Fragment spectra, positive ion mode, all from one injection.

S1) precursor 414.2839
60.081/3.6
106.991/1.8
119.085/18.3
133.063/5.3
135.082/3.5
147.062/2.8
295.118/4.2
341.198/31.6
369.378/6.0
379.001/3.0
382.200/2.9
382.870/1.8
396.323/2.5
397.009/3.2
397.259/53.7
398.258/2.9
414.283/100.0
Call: Formula candidates: C22H40NO6+ 0.37. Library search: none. Retention time: 868 s.

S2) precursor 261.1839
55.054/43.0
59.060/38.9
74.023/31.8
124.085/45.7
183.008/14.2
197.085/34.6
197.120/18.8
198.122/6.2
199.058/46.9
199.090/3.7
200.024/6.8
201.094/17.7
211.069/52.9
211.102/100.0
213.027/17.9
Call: No formula scored well. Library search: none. Retention time: 935 s.

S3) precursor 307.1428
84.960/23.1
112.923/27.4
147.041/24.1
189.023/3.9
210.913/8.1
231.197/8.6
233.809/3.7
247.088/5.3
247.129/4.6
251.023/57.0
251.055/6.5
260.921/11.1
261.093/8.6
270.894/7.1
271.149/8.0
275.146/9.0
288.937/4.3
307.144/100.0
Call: Composition C17H20N2NaO2+; not identified further. This ion alone may not settle the call. Retention time: 877 s.

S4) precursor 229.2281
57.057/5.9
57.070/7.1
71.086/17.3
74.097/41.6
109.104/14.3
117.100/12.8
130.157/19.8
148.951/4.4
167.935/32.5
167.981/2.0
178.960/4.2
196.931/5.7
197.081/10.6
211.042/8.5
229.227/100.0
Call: Composition C13H29N2O+; not identified further. A better scan would help confirm this. Retention time: 920 s.

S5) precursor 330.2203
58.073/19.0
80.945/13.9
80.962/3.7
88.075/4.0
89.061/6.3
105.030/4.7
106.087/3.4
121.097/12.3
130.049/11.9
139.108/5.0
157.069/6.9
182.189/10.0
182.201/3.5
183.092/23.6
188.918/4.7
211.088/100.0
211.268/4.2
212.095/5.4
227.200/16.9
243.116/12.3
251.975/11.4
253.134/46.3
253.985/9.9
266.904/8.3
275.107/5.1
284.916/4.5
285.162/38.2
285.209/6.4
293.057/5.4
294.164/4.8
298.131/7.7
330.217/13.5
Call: Losses from the precursor: C2H7N to 285.162. No formula scored well. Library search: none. Retention time: 877 s.

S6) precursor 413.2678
91.054/10.4 <C7H7+>
129.072/4.9
164.042/3.2
189.017/23.1 <C8H6NaO4+>
216.163/2.6
227.001/5.7
267.102/11.4
282.267/8.3
287.999/3.8
301.141/61.3 <C16H22NaO4+>
305.220/3.6
319.269/5.3
332.963/5.9
337.193/2.5
347.224/13.2 <C21H31O4+ (C3H7Na lost)>
348.967/13.2
349.166/14.4
349.207/2.5
368.396/8.3
375.766/2.1
375.912/5.2
377.232/3.2
377.302/3.7
381.222/7.7
413.269/100.0 <C24H38NaO4+ (precursor)>
Call: [M+Na]+ of C24H38O4; a weak lead is Diisooctyl phthalate, CC(C)CCCCCOC(=O)c1ccccc1C(=O)OCCCCCC(C)C or something close to it. Likely class: Benzene and substituted derivatives. Retention time: 914 s.
Structure candidates for C24H38O4 [M+Na]+, most likely first: Dioctyl Phthalate, CCCCCCCCOC(=O)c1ccccc1C(=O)OCCCCCCCC, p=0.30; Diisooctyl phthalate, CC(C)CCCCCOC(=O)c1ccccc1C(=O)OCCCCCC(C)C, p=0.13; CCCCCCC(C)OC(=O)c1ccccc1C(=O)OC(C)CCCCCC, p=0.05; bis(2-methylheptyl) benzene-1,2-dicarboxylate, CCCCCC(C)COC(=O)c1ccccc1C(=O)OCC(C)CCCCC, p=0.03; not listed, p=0.49

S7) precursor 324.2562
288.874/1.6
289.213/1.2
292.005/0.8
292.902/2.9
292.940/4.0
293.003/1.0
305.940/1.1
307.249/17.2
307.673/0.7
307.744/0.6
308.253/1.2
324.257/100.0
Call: Tentative composition C19H34NO3+. A better scan would help confirm this. Retention time: 913 s.

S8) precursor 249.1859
57.069/51.5 <C4H9+ from *C(C)(C)C>
137.057/8.1
193.122/74.9 <C12H17O2+ from *c1cc(C(C)=O)cc(C(C)(C)C)c1O>
195.829/3.1
201.041/9.0
249.186/100.0 <C16H25O2+ (precursor)>
Call: Likely 3',5'-Bis(tert-butyl)-4'-hydroxyacetophenone, CC(=O)c1cc(C(C)(C)C)c(O)c(C(C)(C)C)c1 (C16H24O2, [M+H]+). Retention time: 924 s.
Structure candidates for C16H24O2 [M+H]+, most likely first: 3',5'-Bis(tert-butyl)-4'-hydroxyacetophenone, CC(=O)c1cc(C(C)(C)C)c(O)c(C(C)(C)C)c1, p=0.76; 1-(3,5-ditert-butyl-2-hydroxyphenyl)ethanone, CC(=O)c1cc(C(C)(C)C)cc(C(C)(C)C)c1O, p=0.03; 7-tert-butyl-2,2,8-trimethyl-3,4-dihydrochromen-6-ol, Cc1c2c(cc(O)c1C(C)(C)C)CCC(C)(C)O2, p=0.03; not listed, p=0.18

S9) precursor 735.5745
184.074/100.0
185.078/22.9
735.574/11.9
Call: Formula candidates: C42H80NaO8+ 0.09. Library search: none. Retention time: 926 s.

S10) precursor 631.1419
59.047/3.5
100.113/1.5
113.061/4.4 <C6H9O2+>
133.082/1.5
149.134/1.8
193.045/2.4
207.067/31.8 <C11H11O4+>
207.790/1.0
208.061/1.6
209.126/2.8
237.077/18.7 <C12H13O5+>
238.178/6.4
301.143/1.5
323.128/1.6
348.226/1.1
363.248/1.0
399.103/1.7
415.258/1.4
425.147/1.5
429.117/6.4
439.927/2.7
469.277/1.0
476.775/1.4
549.771/2.0
595.342/1.6
613.403/1.3
622.784/4.2
631.142/100.0 <C31H28NaO13+ (precursor)>
Call: Ion C31H28NaO13+, likely [M+Na]+ of C31H28O13; structure open. This ion alone may not settle the call. Retention time: 930 s.

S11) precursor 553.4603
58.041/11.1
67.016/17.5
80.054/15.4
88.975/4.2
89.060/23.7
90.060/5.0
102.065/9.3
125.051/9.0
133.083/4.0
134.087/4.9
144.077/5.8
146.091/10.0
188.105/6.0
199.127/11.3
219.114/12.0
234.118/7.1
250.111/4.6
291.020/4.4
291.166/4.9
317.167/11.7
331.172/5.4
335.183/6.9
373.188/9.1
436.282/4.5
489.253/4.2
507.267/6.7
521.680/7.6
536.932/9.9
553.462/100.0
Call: Tentative composition C35H62NaO3+. This ion alone may not settle the call. Retention time: 872 s.

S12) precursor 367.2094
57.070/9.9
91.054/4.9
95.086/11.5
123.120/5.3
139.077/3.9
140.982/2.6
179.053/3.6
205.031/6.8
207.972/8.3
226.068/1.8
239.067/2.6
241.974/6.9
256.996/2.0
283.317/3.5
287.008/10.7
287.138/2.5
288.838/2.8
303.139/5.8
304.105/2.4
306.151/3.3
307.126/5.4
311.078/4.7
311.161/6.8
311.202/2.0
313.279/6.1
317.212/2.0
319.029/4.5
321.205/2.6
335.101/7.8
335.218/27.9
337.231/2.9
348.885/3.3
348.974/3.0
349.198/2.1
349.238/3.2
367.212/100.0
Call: Tentative composition C18H32NaO6+. Retention time: 918 s.

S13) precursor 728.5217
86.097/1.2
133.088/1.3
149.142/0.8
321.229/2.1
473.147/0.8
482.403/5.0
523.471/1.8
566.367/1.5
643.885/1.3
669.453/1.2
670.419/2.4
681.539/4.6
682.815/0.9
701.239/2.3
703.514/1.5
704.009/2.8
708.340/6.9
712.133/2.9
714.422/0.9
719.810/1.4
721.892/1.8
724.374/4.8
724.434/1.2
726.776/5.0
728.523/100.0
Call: Tentative composition C38H76NNaO8P+. A better scan would help confirm this. Retention time: 898 s.

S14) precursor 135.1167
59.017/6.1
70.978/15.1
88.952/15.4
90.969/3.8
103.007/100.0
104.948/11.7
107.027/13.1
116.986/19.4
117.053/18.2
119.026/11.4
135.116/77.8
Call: Tentative composition C10H15+. Much of the strong signal is not assigned to this ion. Retention time: 895 s.

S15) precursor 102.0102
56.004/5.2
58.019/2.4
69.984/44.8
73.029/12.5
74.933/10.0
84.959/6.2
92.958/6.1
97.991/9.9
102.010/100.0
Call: Losses from the precursor: CH4O to 69.984, CH2O2 to 56.004. No formula scored well. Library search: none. Retention time: 882 s.

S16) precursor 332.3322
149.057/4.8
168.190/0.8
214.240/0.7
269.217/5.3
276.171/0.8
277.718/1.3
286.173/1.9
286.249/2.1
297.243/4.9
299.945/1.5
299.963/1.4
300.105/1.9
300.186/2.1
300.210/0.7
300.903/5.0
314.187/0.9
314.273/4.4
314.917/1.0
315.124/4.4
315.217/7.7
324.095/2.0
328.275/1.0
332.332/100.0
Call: Tentative composition C23H42N+. A better scan would help confirm this. Retention time: 898 s.

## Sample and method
Organism or sample type: Mus musculus
Instrument: 6545 Q-TOF LC/MS
Extract: chloroform-methanol-water (1:3:1)
Treatment: IL-10 engineered extracellular vesicles
Material: bronchoalveolar lavage fluid
Health: ARDS (acute respiratory distress syndrome)
Latitude and longitude as deposited: 40.00 N, 83.02 W
Project: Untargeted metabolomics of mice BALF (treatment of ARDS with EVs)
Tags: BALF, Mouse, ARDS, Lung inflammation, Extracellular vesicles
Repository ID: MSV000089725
